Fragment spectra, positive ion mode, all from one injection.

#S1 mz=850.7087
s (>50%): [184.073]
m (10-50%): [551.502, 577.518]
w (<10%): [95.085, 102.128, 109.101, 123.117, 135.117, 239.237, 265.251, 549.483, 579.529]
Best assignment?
Small ions: 123.117 C9H15+, 109.101 C8H13+, 95.085 C7H11+. Formula: undetermined. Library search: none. RT 3848 s.

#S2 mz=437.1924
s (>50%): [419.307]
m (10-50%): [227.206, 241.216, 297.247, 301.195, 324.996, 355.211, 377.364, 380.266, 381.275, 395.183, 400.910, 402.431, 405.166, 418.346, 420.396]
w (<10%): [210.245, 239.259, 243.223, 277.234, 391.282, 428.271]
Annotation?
Losses from the precursor: CH4O to 405.166, C2H2O to 395.183. Formula: undetermined. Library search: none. RT 3893 s.

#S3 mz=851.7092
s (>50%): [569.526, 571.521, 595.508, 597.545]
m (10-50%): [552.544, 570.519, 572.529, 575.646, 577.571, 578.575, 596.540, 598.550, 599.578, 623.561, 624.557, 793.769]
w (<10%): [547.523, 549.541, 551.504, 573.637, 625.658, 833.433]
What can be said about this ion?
C53H96NaO6+; most likely C53H96O6 as [M+Na]+. No structure assigned. Class: Glycerolipids. This scan alone may not settle the call. Confidence 0.90. RT 3984 s.
Peak formulas, by exact mass: 623.561: C39H75O5+; 597.545: C37H73O5+; 595.508: C40H67O3+; 577.571: C42H73+; 569.526: C37H70NaO2+; 551.504: C35H67O4+

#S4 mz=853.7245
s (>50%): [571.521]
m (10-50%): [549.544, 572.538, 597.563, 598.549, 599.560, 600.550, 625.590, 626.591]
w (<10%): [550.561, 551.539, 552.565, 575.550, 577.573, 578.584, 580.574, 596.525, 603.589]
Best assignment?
The ion is C53H98NaO6+. This scan alone may not settle the call. RT 4047 s.

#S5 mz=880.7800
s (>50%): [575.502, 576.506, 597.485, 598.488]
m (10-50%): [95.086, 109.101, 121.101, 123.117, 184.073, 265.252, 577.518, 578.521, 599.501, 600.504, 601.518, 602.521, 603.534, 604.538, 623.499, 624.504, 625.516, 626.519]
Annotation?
Small ions: 123.117 C9H15+, 121.101 C9H13+, 109.101 C8H13+, 95.086 C7H11+. Formula: undetermined. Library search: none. RT 4060 s.

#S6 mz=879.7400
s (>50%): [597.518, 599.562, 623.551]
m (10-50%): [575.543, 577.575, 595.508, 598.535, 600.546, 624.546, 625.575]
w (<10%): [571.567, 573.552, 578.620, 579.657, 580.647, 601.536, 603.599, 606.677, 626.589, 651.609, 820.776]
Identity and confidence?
The ion is C55H100NaO6+. This scan alone may not settle the call. RT 4079 s.

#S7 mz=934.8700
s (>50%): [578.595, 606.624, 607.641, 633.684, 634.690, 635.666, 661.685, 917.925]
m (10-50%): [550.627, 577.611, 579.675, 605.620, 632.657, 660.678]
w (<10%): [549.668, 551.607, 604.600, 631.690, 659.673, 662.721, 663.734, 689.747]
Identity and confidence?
The ion is C59H114NO6+. The selected precursor is its M+2 isotope peak. RT 4275 s.

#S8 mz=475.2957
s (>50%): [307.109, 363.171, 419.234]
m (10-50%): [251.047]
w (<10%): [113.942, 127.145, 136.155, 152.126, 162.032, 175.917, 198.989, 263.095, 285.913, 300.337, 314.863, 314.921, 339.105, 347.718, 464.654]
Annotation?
Tentative composition C28H44O4P+. This spectrum alone may not be enough to confirm it. Confidence 0.70. RT 4515 s.
Candidates for C28H43O4P [M+H]+, with the chance of each: 0.22 bis(2,4-ditert-butylphenyl) hydrogen phosphate, CC(C)(C)c1ccc(OP(=O)(O)Oc2ccc(C(C)(C)C)cc2C(C)(C)C)c(C(C)(C)C)c1; 0.04 bis(3,5-ditert-butyl-4-hydroxyphenyl)phosphinic acid, CC(C)(C)c1cc(P(=O)(O)c2cc(C(C)(C)C)c(O)c(C(C)(C)C)c2)cc(C(C)(C)C)c1O; 0.03 CC(C)(C)c1cc(-c2cc(C(C)(C)C)cc(C(C)(C)C)c2OP(O)O)c(O)c(C(C)(C)C)c1; 0.03 bis(3,5-ditert-butylphenyl) hydrogen phosphate, CC(C)(C)c1cc(OP(=O)(O)Oc2cc(C(C)(C)C)cc(C(C)(C)C)c2)cc(C(C)(C)C)c1; 0.68 other
Peak formulas, by exact mass: 419.234: C24H36O4P+ loss of C4H8; 363.171: C20H28O4P+; 307.109: C16H20O4P+; 251.047: C12H12O4P+

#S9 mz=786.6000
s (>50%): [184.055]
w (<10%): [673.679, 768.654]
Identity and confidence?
Tentative composition C44H85NO8P+. Much of the strong signal is not assigned to this ion. RT 4575 s.

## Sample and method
Organism or sample type: Homo sapiens
Instrument: LTQ Orbitrap Velos
Preparation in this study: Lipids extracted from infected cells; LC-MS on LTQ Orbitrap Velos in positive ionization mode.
Dose: MOI 5
Time: 48 h post-infection
Strain: 2B4
Treatment: mock infection
Method: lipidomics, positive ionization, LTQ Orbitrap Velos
Material: cells
Study: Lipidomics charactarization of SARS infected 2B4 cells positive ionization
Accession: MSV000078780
